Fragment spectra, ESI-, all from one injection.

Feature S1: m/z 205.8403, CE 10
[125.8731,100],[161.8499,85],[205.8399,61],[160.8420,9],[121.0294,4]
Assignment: Reads as inorganic or metal-containing ion.

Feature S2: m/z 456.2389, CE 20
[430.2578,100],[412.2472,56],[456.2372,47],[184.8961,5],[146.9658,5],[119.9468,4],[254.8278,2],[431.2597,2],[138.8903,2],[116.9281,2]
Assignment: Best ion formula, uncertain: C26H34NO6-.

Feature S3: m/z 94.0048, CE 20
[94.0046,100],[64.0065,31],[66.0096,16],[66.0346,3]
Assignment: Likely formula C3HN3O ([M-H]-, ion C3N3O-).

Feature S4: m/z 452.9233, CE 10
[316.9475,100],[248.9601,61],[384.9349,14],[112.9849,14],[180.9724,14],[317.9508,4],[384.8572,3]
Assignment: Reads as inorganic or metal-containing ion.

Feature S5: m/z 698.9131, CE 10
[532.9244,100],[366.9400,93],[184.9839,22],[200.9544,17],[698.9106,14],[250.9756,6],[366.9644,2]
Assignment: Reads as inorganic or metal-containing ion.

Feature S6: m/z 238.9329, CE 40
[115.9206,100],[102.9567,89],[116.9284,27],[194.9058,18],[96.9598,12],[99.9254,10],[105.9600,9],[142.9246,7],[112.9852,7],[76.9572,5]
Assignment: Reads as inorganic or metal-containing ion.

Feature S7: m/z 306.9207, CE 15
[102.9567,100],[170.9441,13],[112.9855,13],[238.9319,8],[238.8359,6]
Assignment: Reads as inorganic or metal-containing ion.

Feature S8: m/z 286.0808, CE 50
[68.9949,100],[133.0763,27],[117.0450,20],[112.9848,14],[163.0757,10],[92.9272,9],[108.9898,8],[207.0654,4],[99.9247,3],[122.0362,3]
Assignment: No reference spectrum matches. Formula candidates: C12H11F3N3O2- 0.20.

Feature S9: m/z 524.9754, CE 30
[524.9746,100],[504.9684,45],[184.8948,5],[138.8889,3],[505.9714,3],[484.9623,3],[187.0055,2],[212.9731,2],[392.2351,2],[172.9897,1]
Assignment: Reads as inorganic or metal-containing ion.

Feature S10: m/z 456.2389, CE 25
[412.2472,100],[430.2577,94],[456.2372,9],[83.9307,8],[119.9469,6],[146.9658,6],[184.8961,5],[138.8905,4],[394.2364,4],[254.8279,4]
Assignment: Best ion formula, uncertain: C26H34NO6-.
Peaks:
  m/z 456.2372 C26H34NO6- precursor
  m/z 412.2472 C25H34NO4- (loss of CO2)

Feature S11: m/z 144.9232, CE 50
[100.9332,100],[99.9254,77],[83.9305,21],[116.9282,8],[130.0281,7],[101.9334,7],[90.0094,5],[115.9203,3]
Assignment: Reads as inorganic or metal-containing ion.

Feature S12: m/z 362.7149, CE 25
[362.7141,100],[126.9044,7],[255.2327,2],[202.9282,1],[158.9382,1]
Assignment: Reads as inorganic or metal-containing ion.

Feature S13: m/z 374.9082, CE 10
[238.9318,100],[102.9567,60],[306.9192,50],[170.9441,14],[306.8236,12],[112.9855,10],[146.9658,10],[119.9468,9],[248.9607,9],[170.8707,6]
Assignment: Reads as inorganic or metal-containing ion.

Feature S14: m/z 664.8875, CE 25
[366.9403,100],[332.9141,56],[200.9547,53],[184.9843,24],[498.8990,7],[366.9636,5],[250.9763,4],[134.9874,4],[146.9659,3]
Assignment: Reads as inorganic or metal-containing ion.

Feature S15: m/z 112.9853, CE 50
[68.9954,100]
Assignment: Likely formula C2HF3O2 ([M-H]-, ion C2F3O2-). Class: Carboxylic acids and derivatives.
Chance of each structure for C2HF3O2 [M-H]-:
  46% Trifluoroacetic acid, O=C(O)C(F)(F)F
  5% 2,2-difluoro-2-hydroxyacetyl fluoride, O=C(F)C(O)(F)F
  3% 3,3,4-trifluorodioxetane, FC1OOC1(F)F
  46% not listed
Peaks:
  m/z 68.9954 CF3- (loss of CO2)

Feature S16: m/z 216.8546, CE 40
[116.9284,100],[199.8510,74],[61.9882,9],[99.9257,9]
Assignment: Reads as inorganic or metal-containing ion.

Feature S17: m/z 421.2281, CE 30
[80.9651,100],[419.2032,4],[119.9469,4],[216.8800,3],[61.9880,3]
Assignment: Best ion formula, uncertain: C20H37O7S-.
Chance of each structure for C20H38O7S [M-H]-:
  20% Docusate, CCCCC(CC)COC(=O)CC(C(=O)OCC(CC)CCCC)S(=O)(=O)O
  5% 1,4-dioctoxy-1,4-dioxobutane-2-sulfonic acid, CCCCCCCCOC(=O)CC(C(=O)OCCCCCCCC)S(=O)(=O)O
  75% not listed
Peaks:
  m/z 80.9651 HO3S-

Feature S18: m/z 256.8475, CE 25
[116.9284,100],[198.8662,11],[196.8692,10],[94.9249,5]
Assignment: Reads as inorganic or metal-containing ion.

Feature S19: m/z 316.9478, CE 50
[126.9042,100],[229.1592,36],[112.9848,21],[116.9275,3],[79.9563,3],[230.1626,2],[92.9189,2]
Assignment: Reads as inorganic or metal-containing ion. This scan alone may not settle the call.

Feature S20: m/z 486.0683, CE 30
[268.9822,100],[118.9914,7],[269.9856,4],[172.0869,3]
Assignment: Reads as inorganic or metal-containing ion.

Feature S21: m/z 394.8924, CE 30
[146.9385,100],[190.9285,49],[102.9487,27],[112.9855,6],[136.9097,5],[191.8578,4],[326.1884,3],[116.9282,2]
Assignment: Reads as inorganic or metal-containing ion.

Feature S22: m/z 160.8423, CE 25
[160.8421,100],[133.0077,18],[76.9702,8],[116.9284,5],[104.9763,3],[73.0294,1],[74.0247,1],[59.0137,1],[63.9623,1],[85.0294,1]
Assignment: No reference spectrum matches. No confident formula.

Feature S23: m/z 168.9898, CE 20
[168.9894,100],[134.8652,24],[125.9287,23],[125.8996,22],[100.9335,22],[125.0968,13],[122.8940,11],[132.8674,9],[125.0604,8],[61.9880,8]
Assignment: Reads as inorganic or metal-containing ion.

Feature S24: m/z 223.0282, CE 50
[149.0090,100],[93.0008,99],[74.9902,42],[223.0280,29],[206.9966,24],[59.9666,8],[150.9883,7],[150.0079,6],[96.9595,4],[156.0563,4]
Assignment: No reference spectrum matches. Formula candidates: C7H11O6S- 0.77. If right, neutral C7H12O6S, [M-H]-. Assuming C7H11O6S-: fragments: 206.9966 C6H7O6S-, 149.0090 C4H5O6-, 96.9595 HO4S-, 93.0008 C2H5O2S-, 74.9902 C2H3OS-.

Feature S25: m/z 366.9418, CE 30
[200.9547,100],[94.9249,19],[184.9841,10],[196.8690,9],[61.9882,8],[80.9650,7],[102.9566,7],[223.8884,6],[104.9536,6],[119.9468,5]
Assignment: Reads as inorganic or metal-containing ion.

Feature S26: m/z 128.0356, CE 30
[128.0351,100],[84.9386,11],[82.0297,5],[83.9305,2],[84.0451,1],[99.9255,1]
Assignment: Composition C5H6NO3-; not identified further.

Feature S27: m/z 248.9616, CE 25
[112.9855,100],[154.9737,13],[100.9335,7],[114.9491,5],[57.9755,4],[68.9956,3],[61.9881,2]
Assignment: Reads as inorganic or metal-containing ion.

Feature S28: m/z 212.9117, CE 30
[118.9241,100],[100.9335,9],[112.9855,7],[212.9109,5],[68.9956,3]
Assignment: Reads as inorganic or metal-containing ion.

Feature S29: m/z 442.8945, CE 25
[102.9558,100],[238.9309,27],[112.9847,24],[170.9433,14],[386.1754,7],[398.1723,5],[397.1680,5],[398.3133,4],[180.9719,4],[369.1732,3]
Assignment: Reads as inorganic or metal-containing ion.

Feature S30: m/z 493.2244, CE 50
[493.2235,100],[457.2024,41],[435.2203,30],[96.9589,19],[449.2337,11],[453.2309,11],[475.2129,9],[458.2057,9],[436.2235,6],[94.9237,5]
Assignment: Best ion formula, uncertain: C29H33O7-.
Peaks:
  m/z 493.2235 C29H33O7- precursor
  m/z 475.2129 C29H31O6- (loss of H2O)
  m/z 457.2024 C29H29O5- (loss of 2 H2O)
  m/z 449.2337 C28H33O5- (loss of CO2)
  m/z 435.2203 C27H31O5- (loss of C2H2O2)

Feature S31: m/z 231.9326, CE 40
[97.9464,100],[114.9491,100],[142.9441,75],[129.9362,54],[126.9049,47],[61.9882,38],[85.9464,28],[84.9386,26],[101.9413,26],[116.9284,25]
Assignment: Reads as inorganic or metal-containing ion. This scan alone may not settle the call.

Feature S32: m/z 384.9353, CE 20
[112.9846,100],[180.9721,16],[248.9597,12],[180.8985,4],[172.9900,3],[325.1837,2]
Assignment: Probably not a sample metabolite as such: salt cluster ion, C6O6F9Na2-.

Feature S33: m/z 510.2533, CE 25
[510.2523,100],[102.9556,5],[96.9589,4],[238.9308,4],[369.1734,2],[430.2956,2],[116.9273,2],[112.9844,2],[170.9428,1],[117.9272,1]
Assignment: Best ion formula, uncertain: C26H40NO7S-.

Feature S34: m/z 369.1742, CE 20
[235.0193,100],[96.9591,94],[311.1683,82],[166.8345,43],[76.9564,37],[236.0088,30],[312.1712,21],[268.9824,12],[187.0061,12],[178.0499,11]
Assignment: Likely formula C19H30O5S ([M-H]-, ion C19H29O5S-). Much of the strong signal is not assigned to this ion.

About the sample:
Organism listed for the study: Homo sapiens
Title: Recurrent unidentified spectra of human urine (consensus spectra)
